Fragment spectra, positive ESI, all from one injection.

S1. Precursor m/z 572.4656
89.0591 1
133.0852 1
358.2726 1 C23H36NO2+
554.4540 4 C36H60NO3+
572.4644 100 C36H62NO4+ (precursor)
Assignment: Tentative composition C36H62NO4+. Estimated probability 0.70. Retention 134 s. CE 35.

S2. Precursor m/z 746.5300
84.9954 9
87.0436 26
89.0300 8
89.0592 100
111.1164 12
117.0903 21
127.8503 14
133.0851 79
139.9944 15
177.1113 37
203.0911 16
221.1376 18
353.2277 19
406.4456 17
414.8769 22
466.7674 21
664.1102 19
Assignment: Unknown. Retention 124 s. CE 35.

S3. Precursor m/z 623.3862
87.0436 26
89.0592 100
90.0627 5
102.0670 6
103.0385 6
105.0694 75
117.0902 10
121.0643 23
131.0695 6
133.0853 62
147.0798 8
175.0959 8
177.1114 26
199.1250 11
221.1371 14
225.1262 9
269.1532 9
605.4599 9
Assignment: Likely multiply charged ion. Another ion of the same compound would help confirm this. Estimated probability 0.90. The spectrum may be mixed. Retention 130 s. CE 35.

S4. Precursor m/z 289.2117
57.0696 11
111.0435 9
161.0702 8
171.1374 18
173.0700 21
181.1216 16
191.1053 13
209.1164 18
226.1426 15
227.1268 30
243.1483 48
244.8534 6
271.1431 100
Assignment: Tentative composition C14H29N2O4+. Another ion of the same compound would help confirm this. Some main peaks are unassigned, so the spectrum may be mixed. Retention 139 s. CE 35.

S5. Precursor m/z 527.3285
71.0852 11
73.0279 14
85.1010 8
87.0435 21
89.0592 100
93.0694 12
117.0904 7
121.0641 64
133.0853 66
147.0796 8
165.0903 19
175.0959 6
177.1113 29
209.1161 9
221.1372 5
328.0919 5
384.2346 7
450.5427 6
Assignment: No confident match or formula. The spectrum may be mixed. Retention 135 s. CE 35.

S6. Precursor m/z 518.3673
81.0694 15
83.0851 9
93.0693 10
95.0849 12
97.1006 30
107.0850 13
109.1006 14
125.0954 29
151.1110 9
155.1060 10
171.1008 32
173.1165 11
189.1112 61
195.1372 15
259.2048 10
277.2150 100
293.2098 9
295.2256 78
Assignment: Formula candidates: C27H52NO8+ (97% of fragment height). Top candidate: [M+NH4]+ of C27H48O8. Under C27H52NO8+: fragments: 295.2256 C18H31O3+, 277.2150 C18H29O2+, 259.2048 C18H27O+, 195.1372 C12H19O2+, 189.1112 C9H17O4+, 173.1165 C9H17O3+, 171.1008 C9H15O3+, 155.1060 C9H15O2+, 151.1110 C10H15O+, 125.0954 C8H13O+, 109.1006 C8H13+, 107.0850 C8H11+, 97.1006 C7H13+, 95.0849 C7H11+, 93.0693 C7H9+, 83.0851 C6H11+, 81.0694 C6H9+. Retention 121 s. CE 35.

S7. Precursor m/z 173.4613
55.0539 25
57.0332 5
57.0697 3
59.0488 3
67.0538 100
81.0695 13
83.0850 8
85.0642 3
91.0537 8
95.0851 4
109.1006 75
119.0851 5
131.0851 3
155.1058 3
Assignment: Unassigned. The spectrum may be mixed. Retention 124 s. CE 35.

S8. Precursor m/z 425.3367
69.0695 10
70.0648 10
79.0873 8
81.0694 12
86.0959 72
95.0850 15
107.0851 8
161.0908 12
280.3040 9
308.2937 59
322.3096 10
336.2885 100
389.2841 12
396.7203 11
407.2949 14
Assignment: Formula candidates: C24H45N2O4+ (75% of fragment height). Top candidate: [M+H]+ of C24H44N2O4. Under C24H45N2O4+: main product ions: 336.2885 C21H38NO2+, 322.3096 C21H40NO+, 308.2937 C20H38NO+, 161.0908 C6H13N2O3+, 107.0851 C8H11+, 95.0850 C7H11+, 86.0959 C5H12N+, 81.0694 C6H9+, 70.0648 C4H8N+, 69.0695 C5H9+. Retention 126 s. CE 35.

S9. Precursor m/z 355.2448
67.0537 37 C5H7+
79.0537 16 C6H7+
81.0329 17 C5H5O+
81.0693 18 C6H9+
83.0849 19 C6H11+
95.0848 24 C7H11+
109.1004 60 C8H13+
139.1109 80 C9H15O+
151.1108 19 C10H15O+
155.1057 47 C9H15O2+
173.1163 64 C9H17O3+
193.1213 27 C12H17O2+
211.1317 72
275.1990 23
293.2097 100
311.2201 17
320.2207 20
338.2311 16
Assignment: C18H36NaO5+; most likely C18H36O5 as [M+Na]+. No structure assigned. Likely class: Fatty Acyls. Another ion of the same compound would help confirm this. Estimated probability 0.92. Retention 130 s. CE 35.

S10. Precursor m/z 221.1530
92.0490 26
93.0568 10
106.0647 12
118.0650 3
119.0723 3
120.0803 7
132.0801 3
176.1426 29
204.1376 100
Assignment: Ion formula C14H21O2+; adduct and structure open. Another ion of the same compound would help confirm this. Some main peaks are unassigned, so the spectrum may be mixed. Retention 127 s. CE 35.

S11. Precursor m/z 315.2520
67.0538 55 C5H7+
69.0694 15 C5H9+
81.0694 70 C6H9+
85.1007 19 C6H13+
93.0693 19 C7H9+
95.0850 62 C7H11+
107.0849 12 C8H11+
109.1006 26 C8H13+
113.0955 20 C7H13O+
121.1004 13 C9H13+
123.1161 20 C9H15+
133.1005 18 C10H13+
135.1161 11 C10H15+
137.1318 13 C10H17+
149.1317 17 C11H17+
243.2098 11 C18H27+
261.2203 20 C18H29O+
279.2307 100 C18H31O2+
Assignment: C18H35O4+; most likely C18H34O4 as [M+H]+. No structure assigned. Likely class: Fatty Acyls. Estimated probability 0.93. Retention 130 s. CE 35.

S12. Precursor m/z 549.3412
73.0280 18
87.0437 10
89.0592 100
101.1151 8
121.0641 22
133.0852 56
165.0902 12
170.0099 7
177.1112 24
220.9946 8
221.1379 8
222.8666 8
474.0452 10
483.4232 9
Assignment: Formula candidates: C31H49O8+ (70% of fragment height). The spectrum may be mixed. Retention 137 s. CE 35.

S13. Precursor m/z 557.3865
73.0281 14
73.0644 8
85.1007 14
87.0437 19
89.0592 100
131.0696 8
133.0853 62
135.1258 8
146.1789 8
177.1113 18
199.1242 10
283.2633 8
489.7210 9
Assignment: Formula candidates: C27H57O11+ (73% of fragment height). Retention 135 s. CE 35.

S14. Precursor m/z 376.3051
67.0538 32 C5H7+
81.0694 39 C6H9+
93.0693 23 C7H9+
95.0851 55 C7H11+
109.1006 33 C8H13+
113.0956 22 C7H13O+
121.1005 25 C9H13+
135.1164 19 C10H15+
189.1112 25 C9H17O4+
227.1268 32
245.1375 51
279.2308 100 C18H31O2+
297.2418 31 C18H33O3+
325.1999 50
342.2416 29
360.2162 20
360.2522 36
360.2889 72
Assignment: Tentative composition C20H42NO5+. Another ion of the same compound would help confirm this. Estimated probability 0.55. Retention 128 s. CE 35.

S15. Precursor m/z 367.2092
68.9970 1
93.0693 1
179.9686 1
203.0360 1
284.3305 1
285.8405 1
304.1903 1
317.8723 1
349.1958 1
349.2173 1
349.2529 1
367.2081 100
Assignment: Tentative composition C18H32NaO6+. A better scan would help confirm this. Retention 138 s. CE 35.

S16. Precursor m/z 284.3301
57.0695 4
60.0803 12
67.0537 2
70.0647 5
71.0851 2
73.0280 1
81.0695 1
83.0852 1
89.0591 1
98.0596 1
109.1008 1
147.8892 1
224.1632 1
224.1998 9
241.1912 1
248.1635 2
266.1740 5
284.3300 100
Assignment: Ion formula C19H42N+; adduct and structure open. A better scan would help confirm this. Retention 134 s. CE 35.

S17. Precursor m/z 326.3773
71.0851 1 C5H11+
85.1008 1 C6H13+
86.0960 1 C5H12N+
95.0850 1
140.1063 1
152.1063 1
184.2053 1 C12H26N+
186.2209 13 C12H28N+
266.2107 1
290.2105 4
308.2204 7
326.3770 100 C22H48N+ (precursor)
Assignment: [M]+ of C22H48N; a weak lead is Didecyl-dimethylammonium, CCCCCCCCCC[N+](C)(C)CCCCCCCCCC or something close to it. Likely class: Organonitrogen compounds. Estimated probability 0.61. Retention 132 s. CE 35.
Candidates for C22H48N [M]+, with the chance of each: Didecyl-dimethylammonium, CCCCCCCCCC[N+](C)(C)CCCCCCCCCC, p=0.61; decyl-dimethyl-(8-methylnonyl)azanium, CCCCCCCCCC[N+](C)(C)CCCCCCCC(C)C, p=0.06; something else, p=0.33

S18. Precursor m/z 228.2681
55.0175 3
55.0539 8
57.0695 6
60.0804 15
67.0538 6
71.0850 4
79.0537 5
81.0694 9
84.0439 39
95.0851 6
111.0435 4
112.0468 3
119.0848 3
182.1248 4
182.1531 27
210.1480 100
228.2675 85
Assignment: Tentative composition C15H34N+. Some main peaks are unassigned, so the spectrum may be mixed. The spectrum may be mixed. Retention 138 s. CE 35.

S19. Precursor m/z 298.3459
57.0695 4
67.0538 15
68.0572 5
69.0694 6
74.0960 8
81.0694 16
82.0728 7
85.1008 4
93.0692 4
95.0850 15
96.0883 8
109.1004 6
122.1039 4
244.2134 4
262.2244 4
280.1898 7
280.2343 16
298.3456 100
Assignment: Tentative composition C20H44N+. The spectrum may be mixed. Retention 132 s. CE 35.

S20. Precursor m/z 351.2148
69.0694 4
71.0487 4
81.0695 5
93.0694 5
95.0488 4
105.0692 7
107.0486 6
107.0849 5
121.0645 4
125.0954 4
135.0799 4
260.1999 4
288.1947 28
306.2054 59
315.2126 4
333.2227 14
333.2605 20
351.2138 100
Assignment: Ion formula C20H31O5+; adduct and structure open. A better scan would help confirm this. Retention 128 s. CE 35.

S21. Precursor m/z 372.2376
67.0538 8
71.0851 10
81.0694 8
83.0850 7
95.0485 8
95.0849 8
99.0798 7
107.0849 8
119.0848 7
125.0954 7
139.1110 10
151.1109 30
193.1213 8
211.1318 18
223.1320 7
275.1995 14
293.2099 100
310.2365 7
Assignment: Formula candidates: C19H34NO6+ (100% of fragment height). Under C19H34NO6+: assigned ions: 310.2365 C18H32NO3+, 293.2099 C18H29O3+, 275.1995 C18H27O2+, 223.1320 C13H19O3+, 211.1318 C12H19O3+, 193.1213 C12H17O2+, 151.1109 C10H15O+, 139.1110 C9H15O+, 125.0954 C8H13O+, 119.0848 C9H11+, 107.0849 C8H11+, 99.0798 C6H11O+, 95.0849 C7H11+, 95.0485 C6H7O+, 83.0850 C6H11+, 81.0694 C6H9+, 71.0851 C5H11+, 67.0538 C5H7+. Retention 122 s. CE 35.

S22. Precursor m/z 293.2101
67.0537 27 C5H7+
79.0537 21 C6H7+
81.0694 38 C6H9+
91.0536 23 C7H7+
93.0693 24 C7H9+
95.0485 48 C6H7O+
95.0849 31 C7H11+
105.0692 23 C8H9+
107.0849 30 C8H11+
109.1005 19 C8H13+
119.0848 19 C9H11+
131.0847 15 C10H11+
133.1004 17 C10H13+
151.1109 19 C10H15O+
247.2240 24
275.1994 41 C18H27O2+
275.2185 100
293.2102 47 C18H29O3+ (precursor)
Assignment: Ion formula C18H29O3+; adduct and structure open. Estimated probability 1.00. Retention 131 s. CE 35.

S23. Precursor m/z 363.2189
67.0538 83 C5H7+
69.0695 100 C5H9+
79.0538 50 C6H7+
81.0694 96 C6H9+
83.0851 58 C6H11+
93.0694 74 C7H9+
95.0485 35 C6H7O+
95.0850 96 C7H11+
97.1006 41 C7H13+
105.0694 46 C8H9+
107.0849 48 C8H11+
117.0691 36 C9H9+
119.0849 52 C9H11+
121.1004 44 C9H13+
131.0848 46 C10H11+
133.1006 56 C10H13+
327.2310 65
345.2432 68
Assignment: Tentative composition C18H35O5S+. A better scan would help confirm this. Estimated probability 0.73. Retention 126 s. CE 35.
Candidates for C18H34O5S [M+H]+, with the chance of each: CCCCCCCCCCCCOC(=O)CCS(=O)CCC(=O)O (in silico), p=0.11; something else, p=0.89

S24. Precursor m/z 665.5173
81.0694 17 C6H9+
85.1007 5 C6H13+
95.0850 16 C7H11+
109.1006 8 C8H13+
113.0955 6 C7H13O+
121.1005 4 C9H13+
123.1162 8 C9H15+
133.1005 4 C10H13+
135.1161 4
137.1318 6 C10H17+
149.1317 6 C11H17+
195.1371 5 C12H19O2+
243.2097 6 C18H27+
261.2203 11 C18H29O+
279.2308 100 C18H31O2+
297.2414 80 C18H33O3+
315.2518 15 C18H35O4+
333.2624 7 C18H37O5+
Assignment: Tentative composition C36H73O10+. Estimated probability 0.77. Retention 128 s. CE 35.

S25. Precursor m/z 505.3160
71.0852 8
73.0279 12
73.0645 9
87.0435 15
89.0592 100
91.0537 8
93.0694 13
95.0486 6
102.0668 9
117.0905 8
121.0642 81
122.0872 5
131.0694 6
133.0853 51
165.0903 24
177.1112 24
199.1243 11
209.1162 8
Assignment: Likely multiply charged ion. Another ion of the same compound would help confirm this. Estimated probability 0.90. Retention 134 s. CE 35.

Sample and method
Sample origin: Homo sapiens
Acquired on: Obitrap ID-X Tribrid
Time: 872 days post-mortem
Clinical group: deceased body donor
Decomposition stage: Skeletonised
Material: tibial bone
Method: HILIC, positive ESI, metabolomics
Data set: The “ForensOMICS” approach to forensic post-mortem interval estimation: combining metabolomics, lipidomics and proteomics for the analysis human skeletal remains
